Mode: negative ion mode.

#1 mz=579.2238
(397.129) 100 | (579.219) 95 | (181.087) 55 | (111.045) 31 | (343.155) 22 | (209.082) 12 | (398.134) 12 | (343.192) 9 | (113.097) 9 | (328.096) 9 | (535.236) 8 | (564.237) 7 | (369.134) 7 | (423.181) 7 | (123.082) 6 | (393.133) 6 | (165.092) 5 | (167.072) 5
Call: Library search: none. Formula candidates: C33H31N4O6- (88% of fragment height). Low-mass fragments fit 167.072 C9H11O3-, 123.082 C8H11O-, 113.097 C7H13O-, 111.045 C6H7O2-. Energy setting: 27.5.

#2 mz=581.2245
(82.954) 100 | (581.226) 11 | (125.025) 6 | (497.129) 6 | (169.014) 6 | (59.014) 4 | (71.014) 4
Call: Tentative composition C28H37O13-. Much of the strong signal is not assigned to this ion. Energy setting: 27.5.

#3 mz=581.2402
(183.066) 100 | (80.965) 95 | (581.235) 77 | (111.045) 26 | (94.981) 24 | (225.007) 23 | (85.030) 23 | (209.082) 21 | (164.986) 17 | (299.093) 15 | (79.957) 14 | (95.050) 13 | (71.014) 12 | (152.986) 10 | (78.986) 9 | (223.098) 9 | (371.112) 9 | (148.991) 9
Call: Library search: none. Formula: undetermined. Low-mass fragments fit 111.045 C6H7O2-, 95.050 C6H7O-, 85.030 C4H5O2-, 71.014 C3H3O2-. Energy setting: 27.5.

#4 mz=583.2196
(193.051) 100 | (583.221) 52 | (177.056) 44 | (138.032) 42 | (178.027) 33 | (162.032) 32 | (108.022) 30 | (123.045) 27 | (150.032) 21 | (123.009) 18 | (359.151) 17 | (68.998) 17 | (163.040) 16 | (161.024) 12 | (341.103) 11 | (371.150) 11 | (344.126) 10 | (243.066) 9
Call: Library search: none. Formula candidates: C31H35O11- (97% of fragment height); C32H31N4O7- (100% of fragment height). Top candidate: [M-H]- of C31H36O11. Under C31H35O11-: main product ions: 371.150 C21H23O6-, 359.151 C20H23O6-, 341.103 C19H17O6-, 243.066 C14H11O4-, 193.051 C10H9O4-, 177.056 C10H9O3-, 163.040 C9H7O3-, 161.024 C9H5O3-, 123.045 C7H7O2-, 68.998 C3HO2-. Energy setting: 27.5.

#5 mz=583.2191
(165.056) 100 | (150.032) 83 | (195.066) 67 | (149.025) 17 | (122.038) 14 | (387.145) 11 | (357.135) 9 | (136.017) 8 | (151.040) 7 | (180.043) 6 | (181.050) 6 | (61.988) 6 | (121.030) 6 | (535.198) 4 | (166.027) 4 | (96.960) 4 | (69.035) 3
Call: C31H35O11-; most likely C31H36O11 as [M-H]-. No structure assigned. Class: Furanoid lignans. Energy setting: 27.5.
Peaks: 121.030 C7H5O2-; 122.038 C7H6O2-•; 149.025 C8H5O3-; 150.032 C8H6O3-•; 151.040 C8H7O3-; 165.056 C9H9O3-; 181.050 C9H9O4-; 195.066 C10H11O4-; 357.135 C20H21O6-; 387.145 C21H23O7- (loss of C10H12O4); 535.198 C30H31O9- (loss of CH4O2)
Possible structures for C31H36O11 [M-H]- (probability): Hedyotol C, COc1cc(C(O)C(CO)Oc2c(OC)cc(C3OCC4C(c5ccc(O)c(OC)c5)OCC34)cc2OC)ccc1O, p=0.08; Ficusesquilignan A, COc1cc(C(O)C(CO)Oc2ccc(C3OCC4C(c5cc(OC)c(O)c(OC)c5)OCC34)cc2OC)ccc1O, p=0.04; other, p=0.88

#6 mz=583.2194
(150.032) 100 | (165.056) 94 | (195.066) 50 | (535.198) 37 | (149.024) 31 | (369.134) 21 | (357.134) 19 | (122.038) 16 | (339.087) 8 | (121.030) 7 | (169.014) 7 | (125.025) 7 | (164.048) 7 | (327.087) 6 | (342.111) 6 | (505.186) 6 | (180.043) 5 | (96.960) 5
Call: [M-H]- of C31H36O11; a weak lead is buddlenol B, COc1cc(C(O)C(CO)Oc2c(OC)cc(C3Oc4c(OC)cc(C=CCO)cc4C3CO)cc2OC)ccc1O or something close to it. Energy setting: 27.5.
Peaks: 121.030 C7H5O2-; 122.038 C7H6O2-•; 125.025 C6H5O3-; 149.024 C8H5O3-; 150.032 C8H6O3-•; 165.056 C9H9O3-; 169.014 C7H5O5-; 195.066 C10H11O4-; 327.087 C18H15O6-; 339.087 C19H15O6-; 357.134 C20H21O6-; 369.134 C21H21O6-; 505.186 C29H29O8- (loss of C2H6O3); 535.198 C30H31O9- (loss of CH4O2)
Possible structures for C31H36O11 [M-H]- (probability): buddlenol B, COc1cc(C(O)C(CO)Oc2c(OC)cc(C3Oc4c(OC)cc(C=CCO)cc4C3CO)cc2OC)ccc1O, p=0.35; Ficusesquilignan A, COc1cc(C(O)C(CO)Oc2ccc(C3OCC4C(c5cc(OC)c(O)c(OC)c5)OCC34)cc2OC)ccc1O, p=0.03; other, p=0.62

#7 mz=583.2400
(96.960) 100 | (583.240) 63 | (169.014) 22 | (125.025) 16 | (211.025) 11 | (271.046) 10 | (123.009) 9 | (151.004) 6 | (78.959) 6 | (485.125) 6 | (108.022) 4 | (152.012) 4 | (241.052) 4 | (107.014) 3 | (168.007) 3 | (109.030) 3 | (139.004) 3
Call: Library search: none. Formula candidates: C29H43O8S2- (88% of fragment height). Low-mass fragments fit 125.025 C6H5O3-. Energy setting: 27.5.

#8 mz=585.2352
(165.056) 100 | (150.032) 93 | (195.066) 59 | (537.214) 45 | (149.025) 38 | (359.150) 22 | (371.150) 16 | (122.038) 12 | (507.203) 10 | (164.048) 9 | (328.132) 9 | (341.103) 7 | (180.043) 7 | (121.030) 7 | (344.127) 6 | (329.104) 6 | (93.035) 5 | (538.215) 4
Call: [M-H]- of C31H38O11; a weak lead is COc1cc(C(O)C(CO)Oc2c(OC)cc(C3Oc4c(OC)cc(CCCO)cc4C3CO)cc2OC)ccc1O or something close to it. Energy setting: 27.5.
Peaks: 93.035 C6H5O-; 121.030 C7H5O2-; 122.038 C7H6O2-•; 149.025 C8H5O3-; 150.032 C8H6O3-•; 165.056 C9H9O3-; 195.066 C10H11O4-; 329.104 C18H17O6-; 341.103 C19H17O6-; 359.150 C20H23O6-; 371.150 C21H23O6-; 507.203 C29H31O8- (loss of C2H6O3); 537.214 C30H33O9- (loss of CH4O2)
Possible structures for C31H38O11 [M-H]- (probability): COc1cc(C(O)C(CO)Oc2c(OC)cc(C3Oc4c(OC)cc(CCCO)cc4C3CO)cc2OC)ccc1O, p=0.28; other, p=0.72

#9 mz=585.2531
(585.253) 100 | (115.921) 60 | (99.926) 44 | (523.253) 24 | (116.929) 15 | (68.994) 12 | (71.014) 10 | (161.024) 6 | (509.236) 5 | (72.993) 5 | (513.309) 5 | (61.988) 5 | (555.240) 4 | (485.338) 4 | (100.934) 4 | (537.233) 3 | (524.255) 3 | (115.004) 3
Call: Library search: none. Formula: undetermined. Low-mass fragments fit 115.004 C4H3O4-, 72.993 C2HO3-, 71.014 C3H3O2-. Energy setting: 27.5.

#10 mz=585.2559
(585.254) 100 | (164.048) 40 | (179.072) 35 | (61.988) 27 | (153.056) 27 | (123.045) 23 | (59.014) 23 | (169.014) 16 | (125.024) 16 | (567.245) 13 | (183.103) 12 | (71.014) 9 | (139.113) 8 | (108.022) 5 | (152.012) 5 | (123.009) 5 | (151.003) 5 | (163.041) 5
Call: Tentative composition C28H41O13-. Energy setting: 27.5.
Peaks: 59.014 C2H3O2-; 71.014 C3H3O2-; 108.022 C6H4O2-•; 123.045 C7H7O2-; 125.024 C6H5O3-; 139.113 C9H15O-; 152.012 C7H4O4-•; 153.056 C8H9O3-; 163.041 C9H7O3-; 164.048 C9H8O3-•; 169.014 C7H5O5-; 179.072 C10H11O3-; 183.103 C10H15O3-; 567.245 C28H39O12- (loss of H2O); 585.254 precursor

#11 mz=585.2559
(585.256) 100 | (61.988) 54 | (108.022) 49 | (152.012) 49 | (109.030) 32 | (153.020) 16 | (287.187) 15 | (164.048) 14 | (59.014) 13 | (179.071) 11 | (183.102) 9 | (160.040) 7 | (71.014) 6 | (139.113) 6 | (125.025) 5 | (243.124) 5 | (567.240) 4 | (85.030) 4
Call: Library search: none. Formula: undetermined. Low-mass fragments fit 139.113 C9H15O-, 125.025 C6H5O3-, 109.030 C6H5O2-, 85.030 C4H5O2-, 71.014 C3H3O2-, 59.014 C2H3O2-. Energy setting: 27.5.

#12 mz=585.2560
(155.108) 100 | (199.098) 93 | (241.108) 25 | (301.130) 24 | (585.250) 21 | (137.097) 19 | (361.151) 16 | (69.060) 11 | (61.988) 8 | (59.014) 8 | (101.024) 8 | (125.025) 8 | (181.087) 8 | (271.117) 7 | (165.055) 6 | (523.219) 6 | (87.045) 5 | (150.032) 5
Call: Tentative composition C28H41O13-. Energy setting: 27.5.
Peaks: 59.014 C2H3O2-; 87.045 C4H7O2-; 101.024 C4H5O3-; 125.025 C6H5O3-; 137.097 C9H13O-; 155.108 C9H15O2-; 165.055 C9H9O3-; 181.087 C10H13O3-; 199.098 C10H15O4-; 241.108 C12H17O5-; 301.130 C14H21O7-; 361.151 C16H25O9-; 523.219 C26H35O11- (loss of C2H6O2); 585.250 precursor

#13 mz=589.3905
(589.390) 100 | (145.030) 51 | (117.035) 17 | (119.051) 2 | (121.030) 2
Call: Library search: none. Formula candidates: C38H53O5- (75% of fragment height). Top candidate: [M-H]- of C38H54O5. Under C38H53O5-: main product ions: 145.030 C9H5O2-, 117.035 C8H5O-. Energy setting: 27.5.

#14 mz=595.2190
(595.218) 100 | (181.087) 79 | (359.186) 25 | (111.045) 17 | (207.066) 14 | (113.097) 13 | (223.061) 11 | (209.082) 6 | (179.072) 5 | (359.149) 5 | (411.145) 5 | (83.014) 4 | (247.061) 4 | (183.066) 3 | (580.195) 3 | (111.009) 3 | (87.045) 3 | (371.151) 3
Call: C32H35O11-; most likely C32H36O11 as [M-H]-. No structure assigned. Energy setting: 27.5.
Peaks: 83.014 C4H3O2-; 111.045 C6H7O2-; 113.097 C7H13O-; 179.072 C10H11O3-; 181.087 C10H13O3-; 183.066 C9H11O4-; 207.066 C11H11O4-; 209.082 C11H13O4-; 223.061 C11H11O5-; 247.061 C13H11O5-; 359.186 C21H27O5-; 411.145 C23H23O7- (loss of C9H12O4); 595.218 precursor

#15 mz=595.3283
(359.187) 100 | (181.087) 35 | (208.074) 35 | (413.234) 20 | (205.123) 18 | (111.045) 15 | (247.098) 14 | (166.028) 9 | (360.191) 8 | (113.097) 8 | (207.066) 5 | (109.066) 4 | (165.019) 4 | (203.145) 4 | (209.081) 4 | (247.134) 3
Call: Tentative composition C35H47O8-. Energy setting: 27.5.
Peaks: 109.066 C7H9O-; 111.045 C6H7O2-; 113.097 C7H13O-; 165.019 C8H5O4-; 181.087 C10H13O3-; 205.123 C13H17O2-; 207.066 C11H11O4-; 208.074 C11H12O4-•; 247.098 C14H15O4-; 359.187 C21H27O5-; 413.234 C25H33O5- (loss of C10H14O3)

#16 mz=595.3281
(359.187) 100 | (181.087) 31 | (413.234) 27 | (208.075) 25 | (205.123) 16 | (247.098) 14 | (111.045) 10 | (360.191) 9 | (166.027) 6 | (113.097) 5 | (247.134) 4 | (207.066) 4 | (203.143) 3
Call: Tentative composition C35H47O8-. Energy setting: 27.5.
Peaks: 111.045 C6H7O2-; 113.097 C7H13O-; 181.087 C10H13O3-; 205.123 C13H17O2-; 208.075 C11H12O4-•; 247.098 C14H15O4-; 247.134 C15H19O3-; 359.187 C21H27O5-; 413.234 C25H33O5- (loss of C10H14O3)

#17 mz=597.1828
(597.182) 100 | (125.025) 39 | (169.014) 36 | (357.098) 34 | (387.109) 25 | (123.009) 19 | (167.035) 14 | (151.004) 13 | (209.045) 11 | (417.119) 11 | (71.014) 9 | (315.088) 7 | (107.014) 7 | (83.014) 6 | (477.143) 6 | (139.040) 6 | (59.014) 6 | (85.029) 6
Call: Likely Phloretin + C-Hex, C-Hex, O=C(CCc1ccc(O)cc1)c1c(O)c(C2OC(CO)C(O)C(O)C2O)c(O)c(C2OC(CO)C(O)C(O)C2O)c1O or a close isomer (C27H34O15, [M-H]-). Energy setting: 27.5.
Peaks: 59.014 C2H3O2-; 71.014 C3H3O2-; 83.014 C4H3O2-; 85.029 C4H5O2-; 125.025 C6H5O3-; 139.040 C7H7O3-; 167.035 C8H7O4-; 169.014 C7H5O5-; 209.045 C10H9O5-; 315.088 C17H15O6-; 357.098 C19H17O7-; 387.109 C20H19O8-; 417.119 C21H21O9- (loss of C6H12O6); 477.143 C23H25O11- (loss of C4H8O4); 597.182 precursor
Possible structures for C27H34O15 [M-H]- (probability): Phloretin + C-Hex, C-Hex, O=C(CCc1ccc(O)cc1)c1c(O)c(C2OC(CO)C(O)C(O)C2O)c(O)c(C2OC(CO)C(O)C(O)C2O)c1O, p=0.20; other, p=0.80

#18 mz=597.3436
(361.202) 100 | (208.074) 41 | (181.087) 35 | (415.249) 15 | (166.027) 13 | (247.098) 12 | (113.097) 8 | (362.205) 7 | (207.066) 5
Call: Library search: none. Formula candidates: C35H49O8- (90% of fragment height). Top candidate: [M-H]- of C35H50O8. Under C35H49O8-: peaks explained: 415.249 C25H35O5-, 361.202 C21H29O5-, 247.098 C14H15O4-, 207.066 C11H11O4-, 181.087 C10H13O3-, 113.097 C7H13O-. Energy setting: 27.5.

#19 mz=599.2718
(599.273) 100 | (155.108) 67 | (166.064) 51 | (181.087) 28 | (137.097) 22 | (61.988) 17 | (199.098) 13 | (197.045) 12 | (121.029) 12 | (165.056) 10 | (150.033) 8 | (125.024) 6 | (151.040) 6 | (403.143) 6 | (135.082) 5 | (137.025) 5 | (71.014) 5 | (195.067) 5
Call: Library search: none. Formula candidates: C29H43O13- (91% of fragment height). Under C29H43O13-: peaks explained: 199.098 C10H15O4-, 197.045 C9H9O5-, 195.067 C10H11O4-, 181.087 C10H13O3-, 165.056 C9H9O3-, 155.108 C9H15O2-, 151.040 C8H7O3-, 137.097 C9H13O-, 137.025 C7H5O3-, 135.082 C9H11O-, 125.024 C6H5O3-, 121.029 C7H5O2-, 71.014 C3H3O2-. Energy setting: 27.5.

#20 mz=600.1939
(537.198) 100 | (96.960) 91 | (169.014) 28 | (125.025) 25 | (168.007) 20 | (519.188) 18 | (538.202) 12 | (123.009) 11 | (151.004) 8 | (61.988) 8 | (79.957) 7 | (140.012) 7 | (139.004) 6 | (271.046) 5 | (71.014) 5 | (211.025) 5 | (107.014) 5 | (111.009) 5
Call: Tentative composition C26H34NO15-. Energy setting: 27.5.

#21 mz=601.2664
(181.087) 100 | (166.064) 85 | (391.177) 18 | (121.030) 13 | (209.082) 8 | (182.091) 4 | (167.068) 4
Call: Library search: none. Formula candidates: C33H37N4O7- (100% of fragment height). Energy setting: 27.5.

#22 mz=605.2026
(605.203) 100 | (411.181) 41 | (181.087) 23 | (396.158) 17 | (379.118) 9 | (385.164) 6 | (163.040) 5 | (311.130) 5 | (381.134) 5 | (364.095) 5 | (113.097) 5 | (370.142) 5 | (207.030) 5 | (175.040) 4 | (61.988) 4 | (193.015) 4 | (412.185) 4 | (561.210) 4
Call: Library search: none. Formula candidates: C33H33O11- (88% of fragment height). Top candidate: [M-H]- of C33H34O11. Under C33H33O11-: fragment formulas: 411.181 C24H27O6-, 381.134 C22H21O6-, 379.118 C22H19O6-, 311.130 C19H19O4-, 207.030 C10H7O5-, 193.015 C9H5O5-, 181.087 C10H13O3-, 175.040 C10H7O3-, 163.040 C9H7O3-, 113.097 C7H13O-. Energy setting: 27.5.

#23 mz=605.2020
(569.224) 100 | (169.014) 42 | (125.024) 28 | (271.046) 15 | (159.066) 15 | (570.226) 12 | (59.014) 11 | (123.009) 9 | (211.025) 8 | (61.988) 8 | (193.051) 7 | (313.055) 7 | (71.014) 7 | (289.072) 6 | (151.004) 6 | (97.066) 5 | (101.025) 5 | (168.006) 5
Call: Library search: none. Formula: undetermined. Low-mass fragments fit 159.066 C7H11O4-, 125.024 C6H5O3-, 101.025 C4H5O3-, 97.066 C6H9O-, 71.014 C3H3O2-, 59.014 C2H3O2-. Energy setting: 27.5.

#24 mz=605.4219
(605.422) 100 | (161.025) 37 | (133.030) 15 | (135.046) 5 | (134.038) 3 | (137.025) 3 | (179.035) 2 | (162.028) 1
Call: [M-H]- of C39H58O5; a weak lead is CC1C2C3CCC4C5(C)CCC(OC(=O)C=Cc6ccc(O)c(O)c6)C(C)(C)C5CCC4(C)C3(C)CCC2(C)CCC1(C)O or something close to it. Energy setting: 27.5.
Peaks: 133.030 C8H5O2-; 135.046 C8H7O2-; 137.025 C7H5O3-; 161.025 C9H5O3-; 179.035 C9H7O4-; 605.422 precursor

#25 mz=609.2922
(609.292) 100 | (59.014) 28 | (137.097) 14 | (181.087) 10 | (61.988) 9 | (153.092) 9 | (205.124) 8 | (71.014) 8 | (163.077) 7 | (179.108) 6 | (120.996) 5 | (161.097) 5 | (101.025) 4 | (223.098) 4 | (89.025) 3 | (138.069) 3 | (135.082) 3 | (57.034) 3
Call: Tentative composition C31H45O12-. Energy setting: 27.5.
Peaks: 57.034 C3H5O-; 59.014 C2H3O2-; 71.014 C3H3O2-; 89.025 C3H5O3-; 101.025 C4H5O3-; 135.082 C9H11O-; 137.097 C9H13O-; 138.069 C8H10O2-•; 153.092 C9H13O2-; 161.097 C11H13O-; 163.077 C10H11O2-; 179.108 C11H15O2-; 181.087 C10H13O3-; 205.124 C13H17O2-; 223.098 C12H15O4-; 609.292 precursor

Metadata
Study organism: Callistemon rigidus
Instrument: Q Exactive
Title: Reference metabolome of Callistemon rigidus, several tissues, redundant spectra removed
